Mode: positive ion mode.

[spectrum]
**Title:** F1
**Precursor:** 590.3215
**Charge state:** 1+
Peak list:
104.1071; 100 C5H14NO+
531.2480; 24 C27H41NaO7P+ (C3H9N lost)
86.0966; 17 C5H12N+
146.9819; 15 C2H5NaO4P+
184.0731; 10
532.2476; 8
590.3215; 6 C30H50NNaO7P+ (precursor)
105.1104; 6
407.2570; 2
67.0548; 1
60.0813; 1
91.0543; 1
333.9903; 1
498.7364; 1
93.0702; 1
Annotation: A weak lead: LPC 22:6, C30H50NO7P, [M+Na]+. Retention 5.0 min.

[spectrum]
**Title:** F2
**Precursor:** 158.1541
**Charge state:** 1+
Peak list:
72.0811; 100 C4H10N+ (C5H10O lost)
158.1539; 40 C9H20NO+ (precursor)
118.0864; 37
116.0707; 32
76.0396; 28
102.0915; 17 C5H12NO+ (C4H8 lost)
118.0281; 7
116.1070; 7 C6H14NO+ (C3H6 lost)
70.0658; 5 C4H8N+ (C5H12O lost)
72.0447; 5 C3H6NO+ (C6H14 lost)
56.0501; 4 C3H6N+
64.9672; 4
57.0702; 4
75.9494; 4
Annotation: C9H20NO+; most likely C9H19NO as [M+H]+. No structure assigned. Retention 5.3 min.

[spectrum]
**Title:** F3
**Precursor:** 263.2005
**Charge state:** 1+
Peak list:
93.0700; 100 C7H9+
133.1013; 76 C10H13+
263.2005; 74 C17H27O2+ (precursor)
119.0855; 73 C9H11+
105.0700; 59 C8H9+
91.0543; 56 C7H7+
81.0701; 50 C6H9+
147.1170; 46 C11H15+
161.0966; 46 C11H13O+
79.0545; 44 C6H7+
175.1117; 43 C12H15O+ (C5H12O lost)
107.0855; 37 C8H11+
193.1220; 35 C12H17O2+ (C5H10 lost)
121.1013; 34 C9H13+
131.0859; 32 C10H11+
161.1326; 32 C12H17+
55.0548; 29 C4H7+
95.0857; 26 C7H11+
Annotation: A weak lead: FA 17:3;O, C17H28O3, [M+H-H2O]+. Retention 4.9 min.

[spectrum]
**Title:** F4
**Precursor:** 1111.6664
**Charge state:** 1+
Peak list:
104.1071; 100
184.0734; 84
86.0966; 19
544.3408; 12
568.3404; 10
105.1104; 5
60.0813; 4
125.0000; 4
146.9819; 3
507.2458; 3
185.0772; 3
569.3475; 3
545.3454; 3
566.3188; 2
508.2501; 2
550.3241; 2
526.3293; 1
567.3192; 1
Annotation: Best ion formula, uncertain: C56H100N2NaO14P2+. The selected precursor is its M+2 isotope peak. Retention 5.0 min.

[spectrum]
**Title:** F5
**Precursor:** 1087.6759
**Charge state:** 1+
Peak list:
184.0733; 100 C5H15NO4P+
104.1070; 74 C5H14NO+
86.0965; 17 C5H12N+
544.3397; 13
124.9998; 5 C2H6O4P+
60.0812; 5 C3H10N+
185.0769; 4
105.1104; 3
520.3401; 3
545.3430; 3
146.9816; 2
526.3278; 2
568.3385; 2
483.2472; 1
542.3218; 1
Annotation: Best ion formula, uncertain: C56H101N2O14P2+. Retention 5.0 min.

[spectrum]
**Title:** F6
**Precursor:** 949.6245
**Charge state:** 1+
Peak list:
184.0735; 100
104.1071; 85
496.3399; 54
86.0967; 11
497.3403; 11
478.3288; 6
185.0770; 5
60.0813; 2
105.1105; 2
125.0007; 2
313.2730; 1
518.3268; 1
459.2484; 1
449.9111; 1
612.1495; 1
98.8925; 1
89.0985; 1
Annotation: By mass alone: 104.1071 C5H14NO+, 86.0967 C5H12N+. Often a marker: 104.1071 (choline); isomers are possible. No confident formula. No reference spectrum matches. Retention 5.1 min.

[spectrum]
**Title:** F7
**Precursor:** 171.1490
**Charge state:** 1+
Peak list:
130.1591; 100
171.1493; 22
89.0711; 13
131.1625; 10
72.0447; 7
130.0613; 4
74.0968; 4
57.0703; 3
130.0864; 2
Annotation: Best ion formula, uncertain: C9H19N2O+. The call may need more than this one scan. Some main peaks are unassigned, so the spectrum may be mixed. Retention 5.0 min.

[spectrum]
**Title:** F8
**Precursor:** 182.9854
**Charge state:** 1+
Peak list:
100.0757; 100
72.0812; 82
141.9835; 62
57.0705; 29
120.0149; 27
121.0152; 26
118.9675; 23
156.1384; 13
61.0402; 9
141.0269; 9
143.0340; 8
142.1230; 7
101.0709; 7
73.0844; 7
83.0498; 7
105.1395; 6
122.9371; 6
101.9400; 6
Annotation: No confident formula. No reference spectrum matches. Retention 5.0 min.

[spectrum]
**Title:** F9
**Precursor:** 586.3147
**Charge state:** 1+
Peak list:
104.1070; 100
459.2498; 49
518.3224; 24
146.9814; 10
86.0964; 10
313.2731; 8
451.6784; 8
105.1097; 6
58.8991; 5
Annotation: By mass alone: 104.1070 C5H14NO+, 86.0964 C5H12N+. Often a marker: 104.1070 (choline); isomers are possible. No confident formula. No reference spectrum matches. Retention 5.1 min.

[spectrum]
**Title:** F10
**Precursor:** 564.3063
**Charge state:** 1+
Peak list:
104.1071; 100 C5H14NO+
505.2299; 27
146.9818; 17 C2H5NaO4P+
86.0966; 14 C5H12N+
506.2401; 6
470.5280; 3
105.1108; 3
200.8890; 3
88.8603; 3
377.6935; 2
Annotation: A weak lead: LPC 20:5, C28H48NO7P, [M+Na]+. Retention 4.9 min.

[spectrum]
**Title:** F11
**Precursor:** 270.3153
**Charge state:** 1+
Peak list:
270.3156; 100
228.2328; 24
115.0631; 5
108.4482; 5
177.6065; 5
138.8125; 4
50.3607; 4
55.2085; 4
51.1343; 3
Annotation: Best ion formula, uncertain: C18H40N+. A better scan would help confirm this. Retention 4.9 min.

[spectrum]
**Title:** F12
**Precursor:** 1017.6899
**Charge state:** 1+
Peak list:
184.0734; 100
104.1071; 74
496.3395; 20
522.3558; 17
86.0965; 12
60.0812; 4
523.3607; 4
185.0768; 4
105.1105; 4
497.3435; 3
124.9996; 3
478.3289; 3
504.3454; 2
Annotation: By mass alone: 104.1071 C5H14NO+, 86.0965 C5H12N+. Often a marker: 104.1071 (choline); isomers are possible. No confident formula. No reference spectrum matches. Retention 5.2 min.

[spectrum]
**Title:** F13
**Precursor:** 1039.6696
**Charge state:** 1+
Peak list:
104.1071; 100 C5H14NO+
544.3394; 17
184.0731; 17 C5H15NO4P+
86.0965; 15 C5H12N+
485.2657; 12
146.9821; 11
459.2507; 11
518.3229; 8
496.3373; 5
998.5488; 3
866.0490; 2
105.1108; 2
313.2744; 2
124.0924; 2
Annotation: Best ion formula, uncertain: C52H101N2O14P2+. A better scan would help confirm this. Retention 5.2 min.

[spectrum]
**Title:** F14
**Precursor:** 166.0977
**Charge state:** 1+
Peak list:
124.0870; 100 C6H10N3+ (C2H2O lost)
166.0975; 28 C8H12N3O+ (precursor)
85.0761; 22 C4H9N2+ (C4H3NO lost)
125.0711; 19 C6H9N2O+ (C2H3N lost)
126.0663; 10 C5H8N3O+ (C3H4 lost)
125.0821; 10
82.9451; 6
83.0605; 6 C4H7N2+ (C4H5NO lost)
126.0549; 6
148.0873; 5 C8H10N3+ (H2O lost)
125.0904; 5
84.0447; 2
126.0915; 2
124.0401; 2
126.0754; 2
108.0443; 2
155.0175; 1
77.0407; 1
Annotation: C8H12N3O+; most likely C8H11N3O as [M+H]+. No structure assigned. Retention 4.9 min.
Possible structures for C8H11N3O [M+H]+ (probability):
- N-(2,5-dimethylpyrimidin-4-yl)acetamide, CC(=O)Nc1nc(C)ncc1C (in silico) (0.09)
- CC(=O)Nc1cnc(C)nc1C (in silico) (0.04)
- CC(=O)Nc1nc(C)cnc1C (in silico) (0.04)
- something else (0.83)

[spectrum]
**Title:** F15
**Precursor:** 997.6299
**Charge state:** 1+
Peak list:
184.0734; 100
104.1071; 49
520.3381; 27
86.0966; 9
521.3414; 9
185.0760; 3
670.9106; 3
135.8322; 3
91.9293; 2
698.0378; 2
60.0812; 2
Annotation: By mass alone: 104.1071 C5H14NO+, 86.0966 C5H12N+. Often a marker: 104.1071 (choline); isomers are possible. No confident formula. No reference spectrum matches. Retention 5.0 min.

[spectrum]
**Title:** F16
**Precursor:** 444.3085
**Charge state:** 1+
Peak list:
199.0729; 100 C6H16O5P+
299.1612; 80 C12H28O6P+
399.2514; 60 C18H40O7P+ (C2H7N lost)
57.0704; 31 C4H9+
101.0964; 25 C6H13O+
83.0856; 21 C6H11+
400.2537; 13
142.1228; 11
300.1651; 11
55.0548; 10 C4H7+
143.0109; 10 C2H8O5P+
98.9842; 5 H4O4P+
200.0765; 3
235.2817; 3
257.1443; 3
59.0498; 3
85.0502; 2
82.1019; 2
Annotation: C20H47NO7P+; most likely C20H43O7P as [M+NH4]+. No structure assigned. Likely class: Organic phosphoric acids and derivatives. Retention 5.2 min.

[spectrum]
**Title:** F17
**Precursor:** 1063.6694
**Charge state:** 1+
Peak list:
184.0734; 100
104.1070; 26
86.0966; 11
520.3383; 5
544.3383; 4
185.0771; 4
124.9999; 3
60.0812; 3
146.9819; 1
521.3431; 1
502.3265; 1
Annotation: By mass alone: 104.1070 C5H14NO+, 86.0966 C5H12N+. Often a marker: 104.1070 (choline); isomers are possible. No confident formula. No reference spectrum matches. Retention 5.0 min.

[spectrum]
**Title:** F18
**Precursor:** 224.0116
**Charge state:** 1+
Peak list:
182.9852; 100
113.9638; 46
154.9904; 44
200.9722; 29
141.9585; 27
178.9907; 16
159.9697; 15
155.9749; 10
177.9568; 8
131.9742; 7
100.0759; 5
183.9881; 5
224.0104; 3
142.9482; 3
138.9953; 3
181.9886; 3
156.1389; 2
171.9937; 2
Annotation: Likely inorganic or metal-containing ion. Retention 5.3 min.

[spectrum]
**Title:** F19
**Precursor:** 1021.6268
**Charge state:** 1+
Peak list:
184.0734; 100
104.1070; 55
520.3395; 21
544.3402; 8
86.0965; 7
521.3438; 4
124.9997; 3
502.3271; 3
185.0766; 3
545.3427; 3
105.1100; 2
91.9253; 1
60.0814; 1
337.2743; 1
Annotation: By mass alone: 104.1070 C5H14NO+, 86.0965 C5H12N+. Often a marker: 104.1070 (choline); isomers are possible. No confident formula. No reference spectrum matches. Retention 5.0 min.

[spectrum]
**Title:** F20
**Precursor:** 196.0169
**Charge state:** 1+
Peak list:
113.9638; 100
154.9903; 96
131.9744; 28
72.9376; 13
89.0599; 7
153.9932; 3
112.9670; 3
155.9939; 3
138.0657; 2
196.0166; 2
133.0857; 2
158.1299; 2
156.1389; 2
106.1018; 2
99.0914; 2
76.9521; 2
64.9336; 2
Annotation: Likely inorganic or metal-containing ion. Retention 4.9 min.

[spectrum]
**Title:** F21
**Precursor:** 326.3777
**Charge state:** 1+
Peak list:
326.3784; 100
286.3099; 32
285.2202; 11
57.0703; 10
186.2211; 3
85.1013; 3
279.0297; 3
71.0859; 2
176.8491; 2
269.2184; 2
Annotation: Best ion formula, uncertain: C22H48N+. The call may need more than this one scan. Retention 5.3 min.

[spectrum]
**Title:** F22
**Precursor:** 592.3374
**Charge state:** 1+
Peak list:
104.1071; 100 C5H14NO+
533.2640; 22 C27H43NaO7P+ (C3H9N lost)
86.0966; 15 C5H12N+
534.2652; 9
146.9817; 9 C2H5NaO4P+
592.3383; 7 C30H52NNaO7P+ (precursor)
450.0573; 2
492.1434; 2
376.0973; 2
542.2677; 2
215.9934; 2
149.9911; 2
104.8532; 2
212.9644; 2
92.8824; 2
242.9747; 2
104.8604; 2
Annotation: A weak lead: LPC 22:5, C30H52NO7P, [M+Na]+. Retention 5.2 min.

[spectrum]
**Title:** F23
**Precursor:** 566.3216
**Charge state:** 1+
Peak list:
104.1070; 100 C5H14NO+
507.2481; 30 C25H41NaO7P+ (C3H9N lost)
86.0966; 16 C5H12N+
146.9818; 13 C2H5NaO4P+
508.2518; 9
566.3224; 9 C28H50NNaO7P+ (precursor)
105.1104; 4
383.2570; 2
Annotation: A weak lead: LPC 20:4, C28H50NO7P, [M+Na]+. Retention 5.1 min.

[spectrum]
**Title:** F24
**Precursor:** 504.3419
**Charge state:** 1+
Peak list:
104.1071; 100 C5H14NO+
445.2692; 69 C21H43NaO6P+ (C3H9N lost)
504.3422; 31 C24H52NNaO6P+ (precursor)
446.2744; 24
86.0967; 22 C5H12N+
146.9809; 3
214.9431; 3
352.9941; 3
109.8705; 3
125.9208; 3
314.2639; 3
99.8518; 3
167.8497; 3
Annotation: A weak lead: LPC O-16:0, C24H52NO6P, [M+Na]+. Retention 5.2 min.

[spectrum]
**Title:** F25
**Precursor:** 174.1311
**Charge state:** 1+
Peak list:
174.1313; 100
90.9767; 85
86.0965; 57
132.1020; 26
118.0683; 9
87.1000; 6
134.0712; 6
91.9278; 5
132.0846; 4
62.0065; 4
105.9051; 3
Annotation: Best ion formula, uncertain: C9H20NS+. Retention 5.3 min.

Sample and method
Sample origin: Rattus norvegicus
MS platform: Q Exactive
Preparation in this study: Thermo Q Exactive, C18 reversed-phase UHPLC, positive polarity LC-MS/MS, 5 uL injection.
Run details: method: C18 RP-UHPLC, Q Exactive, positive mode; material: plasma
